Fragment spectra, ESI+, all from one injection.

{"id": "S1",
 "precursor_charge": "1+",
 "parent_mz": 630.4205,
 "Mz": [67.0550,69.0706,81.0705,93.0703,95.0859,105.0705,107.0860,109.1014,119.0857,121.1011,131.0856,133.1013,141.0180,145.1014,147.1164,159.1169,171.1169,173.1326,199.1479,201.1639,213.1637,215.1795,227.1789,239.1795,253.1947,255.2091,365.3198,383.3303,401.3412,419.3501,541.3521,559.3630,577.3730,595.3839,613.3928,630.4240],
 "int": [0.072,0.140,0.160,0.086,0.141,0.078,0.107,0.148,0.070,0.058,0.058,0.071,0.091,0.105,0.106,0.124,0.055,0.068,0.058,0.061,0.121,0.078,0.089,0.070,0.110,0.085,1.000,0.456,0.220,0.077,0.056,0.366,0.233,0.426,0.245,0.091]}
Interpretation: Ion C33H60NO10+, likely [M+NH4]+ of C33H56O10; structure open. Observed at 7.9 min.

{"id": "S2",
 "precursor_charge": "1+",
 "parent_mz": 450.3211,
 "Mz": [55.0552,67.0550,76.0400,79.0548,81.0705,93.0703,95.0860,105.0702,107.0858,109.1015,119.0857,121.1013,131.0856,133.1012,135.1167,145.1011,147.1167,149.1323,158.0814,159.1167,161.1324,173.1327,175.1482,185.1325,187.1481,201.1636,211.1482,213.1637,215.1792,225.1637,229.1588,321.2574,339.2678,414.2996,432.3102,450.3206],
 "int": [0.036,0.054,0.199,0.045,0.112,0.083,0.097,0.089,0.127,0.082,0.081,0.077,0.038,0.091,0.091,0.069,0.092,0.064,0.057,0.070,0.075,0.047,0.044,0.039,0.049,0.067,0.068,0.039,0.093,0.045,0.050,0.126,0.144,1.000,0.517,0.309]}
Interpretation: Ion formula C26H44NO5+; adduct and structure open. Observed at 7.9 min.

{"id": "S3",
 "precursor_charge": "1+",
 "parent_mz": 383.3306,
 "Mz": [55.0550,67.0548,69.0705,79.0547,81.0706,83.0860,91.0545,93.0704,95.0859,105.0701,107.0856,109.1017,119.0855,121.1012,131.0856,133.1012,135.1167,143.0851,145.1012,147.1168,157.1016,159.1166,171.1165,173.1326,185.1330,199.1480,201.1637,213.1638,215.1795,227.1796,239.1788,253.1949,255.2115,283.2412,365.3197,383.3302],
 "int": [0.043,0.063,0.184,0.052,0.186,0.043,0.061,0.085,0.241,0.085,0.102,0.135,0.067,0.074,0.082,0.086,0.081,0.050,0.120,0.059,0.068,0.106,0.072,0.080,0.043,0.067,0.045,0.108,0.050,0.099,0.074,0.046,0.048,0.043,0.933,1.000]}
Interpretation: Ion formula C27H43O+; adduct and structure open. (p = 1.00). Observed at 7.9 min.
Assigned peaks: 55.0550 C4H7+; 67.0548 C5H7+; 69.0705 C5H9+; 79.0547 C6H7+; 81.0706 C6H9+; 83.0860 C6H11+; 91.0545 C7H7+; 93.0704 C7H9+; 95.0859 C7H11+; 105.0701 C8H9+; 107.0856 C8H11+; 109.1017 C8H13+; 119.0855 C9H11+; 121.1012 C9H13+; 131.0856 C10H11+; 133.1012 C10H13+; 135.1167 C10H15+; 143.0851 C11H11+; 145.1012 C11H13+; 147.1168 C11H15+; 157.1016 C12H13+; 159.1166 C12H15+; 171.1165 C13H15+; 173.1326 C13H17+; 185.1330 C14H17+; 199.1480 C15H19+; 201.1637 C15H21+; 213.1638 C16H21+; 215.1795 C16H23+; 227.1796 C17H23+; 255.2115 C19H27+; 383.3302 C27H43O+ (precursor)

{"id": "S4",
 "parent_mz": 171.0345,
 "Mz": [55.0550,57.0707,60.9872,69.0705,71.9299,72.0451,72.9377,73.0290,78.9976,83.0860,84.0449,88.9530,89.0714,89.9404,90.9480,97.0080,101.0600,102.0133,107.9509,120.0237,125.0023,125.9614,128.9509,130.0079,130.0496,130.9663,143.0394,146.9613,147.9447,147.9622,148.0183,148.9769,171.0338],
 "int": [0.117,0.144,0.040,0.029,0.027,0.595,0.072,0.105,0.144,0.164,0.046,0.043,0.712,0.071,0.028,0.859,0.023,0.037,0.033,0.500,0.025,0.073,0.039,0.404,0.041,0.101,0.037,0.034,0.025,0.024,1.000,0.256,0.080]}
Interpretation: Not annotated. Observed at 8.0 min.

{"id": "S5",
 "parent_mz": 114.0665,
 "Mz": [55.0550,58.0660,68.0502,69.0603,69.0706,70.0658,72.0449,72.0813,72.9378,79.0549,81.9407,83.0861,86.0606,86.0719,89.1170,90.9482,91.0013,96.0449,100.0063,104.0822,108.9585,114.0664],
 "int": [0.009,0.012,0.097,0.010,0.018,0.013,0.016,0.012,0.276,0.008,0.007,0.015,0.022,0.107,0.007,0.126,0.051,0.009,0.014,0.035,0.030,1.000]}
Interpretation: Ion formula C4H8N3O+; adduct and structure open. A better scan would help confirm this. Observed at 8.0 min.

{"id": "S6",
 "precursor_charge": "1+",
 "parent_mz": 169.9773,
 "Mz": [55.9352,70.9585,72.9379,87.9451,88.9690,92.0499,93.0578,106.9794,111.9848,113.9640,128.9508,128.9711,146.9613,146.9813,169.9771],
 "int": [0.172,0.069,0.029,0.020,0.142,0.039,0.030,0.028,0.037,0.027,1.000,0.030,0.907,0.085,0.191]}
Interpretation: Likely inorganic or metal-containing ion. (p = 0.80). Observed at 8.0 min.

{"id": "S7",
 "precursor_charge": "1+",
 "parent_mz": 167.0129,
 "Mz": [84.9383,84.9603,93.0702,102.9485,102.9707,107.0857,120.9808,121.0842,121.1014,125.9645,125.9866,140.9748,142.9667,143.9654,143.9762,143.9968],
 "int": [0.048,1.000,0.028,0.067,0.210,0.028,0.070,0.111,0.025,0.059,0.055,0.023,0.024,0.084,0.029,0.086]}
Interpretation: Likely inorganic or metal-containing ion. (p = 0.80). Observed at 8.1 min.

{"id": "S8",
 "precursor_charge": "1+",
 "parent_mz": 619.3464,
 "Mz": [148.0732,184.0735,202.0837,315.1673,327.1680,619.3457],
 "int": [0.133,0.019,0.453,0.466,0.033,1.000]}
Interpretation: [M+Na]+ of C33H48N4O6, probably Stercobilinogen, CCC1C(=O)NC(Cc2[nH]c(Cc3[nH]c(CC4NC(=O)C(C)C4CC)c(C)c3CCC(=O)O)c(CCC(=O)O)c2C)C1C. (p = 0.77). Observed at 8.1 min.
Ranked candidates for C33H48N4O6 [M+Na]+: Stercobilinogen, CCC1C(=O)NC(Cc2[nH]c(Cc3[nH]c(CC4NC(=O)C(C)C4CC)c(C)c3CCC(=O)O)c(CCC(=O)O)c2C)C1C, p=0.77; none of these, p=0.23
Assigned peaks: 148.0732 C7H11NNaO+; 184.0735 C10H11NNaO+; 315.1673 C13H23N4O5+; 619.3457 C33H48N4NaO6+ (precursor)

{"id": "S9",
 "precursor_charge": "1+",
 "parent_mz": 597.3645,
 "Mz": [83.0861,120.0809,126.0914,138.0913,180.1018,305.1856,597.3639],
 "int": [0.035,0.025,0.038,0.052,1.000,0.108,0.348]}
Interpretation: [M+H]+ of C33H48N4O6, probably Stercobilinogen, CCC1C(=O)NC(Cc2[nH]c(Cc3[nH]c(CC4NC(=O)C(C)C4CC)c(C)c3CCC(=O)O)c(CCC(=O)O)c2C)C1C. (p = 0.76). Observed at 8.1 min.
Ranked candidates for C33H48N4O6 [M+H]+: Stercobilinogen, CCC1C(=O)NC(Cc2[nH]c(Cc3[nH]c(CC4NC(=O)C(C)C4CC)c(C)c3CCC(=O)O)c(CCC(=O)O)c2C)C1C, p=0.76; none of these, p=0.24
Assigned peaks: 138.0913 C8H12NO+; 180.1018 C10H14NO2+; 597.3639 C33H49N4O6+ (precursor)

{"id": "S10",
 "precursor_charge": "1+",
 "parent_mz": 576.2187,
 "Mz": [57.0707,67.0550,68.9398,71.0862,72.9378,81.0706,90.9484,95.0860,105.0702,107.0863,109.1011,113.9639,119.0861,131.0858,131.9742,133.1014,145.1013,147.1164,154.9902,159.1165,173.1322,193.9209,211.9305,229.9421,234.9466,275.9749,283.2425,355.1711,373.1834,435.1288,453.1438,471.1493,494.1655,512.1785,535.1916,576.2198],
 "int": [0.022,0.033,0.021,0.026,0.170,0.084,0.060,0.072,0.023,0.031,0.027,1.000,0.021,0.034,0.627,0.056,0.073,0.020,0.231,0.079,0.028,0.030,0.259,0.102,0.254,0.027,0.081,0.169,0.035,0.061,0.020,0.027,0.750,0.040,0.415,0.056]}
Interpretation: Low-mass fragments fit 145.1013 C11H13+, 133.1014 C10H13+, 95.0860 C7H11+, 81.0706 C6H9+. Observed at 8.1 min.

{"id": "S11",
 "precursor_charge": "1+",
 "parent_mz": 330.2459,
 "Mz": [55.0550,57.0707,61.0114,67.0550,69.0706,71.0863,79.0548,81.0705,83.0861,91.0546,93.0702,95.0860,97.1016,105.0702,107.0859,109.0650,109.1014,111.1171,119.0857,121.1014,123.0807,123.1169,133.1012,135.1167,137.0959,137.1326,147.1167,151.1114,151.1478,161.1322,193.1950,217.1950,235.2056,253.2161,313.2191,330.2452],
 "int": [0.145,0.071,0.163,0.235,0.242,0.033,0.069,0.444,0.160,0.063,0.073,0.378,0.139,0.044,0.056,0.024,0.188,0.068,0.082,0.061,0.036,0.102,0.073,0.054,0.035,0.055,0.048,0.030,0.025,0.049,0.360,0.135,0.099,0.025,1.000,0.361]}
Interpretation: Best ion formula, uncertain: C18H36NO2S+. A better scan would help confirm this. (p = 0.76). Observed at 8.1 min.
Assigned peaks: 55.0550 C4H7+; 57.0707 C4H9+; 61.0114 C2H5S+; 67.0550 C5H7+; 69.0706 C5H9+; 79.0548 C6H7+; 81.0705 C6H9+; 83.0861 C6H11+; 91.0546 C7H7+; 93.0702 C7H9+; 95.0860 C7H11+; 97.1016 C7H13+; 105.0702 C8H9+; 107.0859 C8H11+; 109.1014 C8H13+; 111.1171 C8H15+; 119.0857 C9H11+; 121.1014 C9H13+; 123.1169 C9H15+; 133.1012 C10H13+; 135.1167 C10H15+; 137.1326 C10H17+; 147.1167 C11H15+; 161.1322 C12H17+; 193.1950 C14H25+; 217.1950 C16H25+; 235.2056 C16H27O+ (loss of C2H9NOS); 330.2452 C18H36NO2S+ (precursor)

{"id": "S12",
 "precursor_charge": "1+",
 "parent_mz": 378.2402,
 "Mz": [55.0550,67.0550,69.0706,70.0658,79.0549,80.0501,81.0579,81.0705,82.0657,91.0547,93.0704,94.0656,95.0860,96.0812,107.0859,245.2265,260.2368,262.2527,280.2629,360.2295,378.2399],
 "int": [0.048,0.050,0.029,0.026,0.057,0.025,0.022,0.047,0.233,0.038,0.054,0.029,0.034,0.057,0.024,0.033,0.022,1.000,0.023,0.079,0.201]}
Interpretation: Ion formula C18H37NO5P+; adduct and structure open. Observed at 8.1 min.

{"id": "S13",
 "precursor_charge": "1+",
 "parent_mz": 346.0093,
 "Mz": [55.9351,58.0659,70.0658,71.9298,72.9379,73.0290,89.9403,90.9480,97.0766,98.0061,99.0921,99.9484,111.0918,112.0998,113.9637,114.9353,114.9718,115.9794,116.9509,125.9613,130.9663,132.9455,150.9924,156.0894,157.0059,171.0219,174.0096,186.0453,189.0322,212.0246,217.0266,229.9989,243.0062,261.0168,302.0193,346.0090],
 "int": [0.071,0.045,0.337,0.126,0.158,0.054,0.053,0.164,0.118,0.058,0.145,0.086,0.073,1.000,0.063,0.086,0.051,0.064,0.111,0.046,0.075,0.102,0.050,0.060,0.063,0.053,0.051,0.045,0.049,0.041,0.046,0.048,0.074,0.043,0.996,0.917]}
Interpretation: Reads as iron adduct ion (FeC10H14N2O8+). (p = 0.67). Observed at 8.2 min.

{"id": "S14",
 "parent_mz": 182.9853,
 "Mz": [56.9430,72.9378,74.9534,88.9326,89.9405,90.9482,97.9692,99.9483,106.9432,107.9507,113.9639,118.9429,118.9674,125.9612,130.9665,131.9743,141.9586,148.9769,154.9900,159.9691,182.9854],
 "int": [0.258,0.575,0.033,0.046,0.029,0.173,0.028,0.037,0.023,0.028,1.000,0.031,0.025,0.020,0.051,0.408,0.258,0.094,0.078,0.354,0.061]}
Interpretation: Likely inorganic or metal-containing ion. (p = 0.80). Observed at 8.2 min.

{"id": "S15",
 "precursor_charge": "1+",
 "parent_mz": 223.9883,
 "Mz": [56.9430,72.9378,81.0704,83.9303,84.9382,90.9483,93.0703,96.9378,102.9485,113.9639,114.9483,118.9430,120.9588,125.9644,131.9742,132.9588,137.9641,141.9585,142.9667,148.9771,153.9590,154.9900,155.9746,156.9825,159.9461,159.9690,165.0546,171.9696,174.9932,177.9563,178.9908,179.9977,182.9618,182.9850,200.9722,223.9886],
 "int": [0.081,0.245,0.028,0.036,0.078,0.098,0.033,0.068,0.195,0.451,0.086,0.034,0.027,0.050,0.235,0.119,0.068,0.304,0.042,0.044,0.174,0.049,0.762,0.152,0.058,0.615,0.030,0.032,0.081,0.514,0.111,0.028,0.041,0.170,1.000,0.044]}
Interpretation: Likely inorganic or metal-containing ion. (p = 0.80). Observed at 8.2 min.

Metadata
Species: Homo sapiens
Study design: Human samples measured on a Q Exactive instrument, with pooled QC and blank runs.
Method: Q Exactive
Dataset: data grenoble-08-06-2020-blabla
Keywords: chu
MassIVE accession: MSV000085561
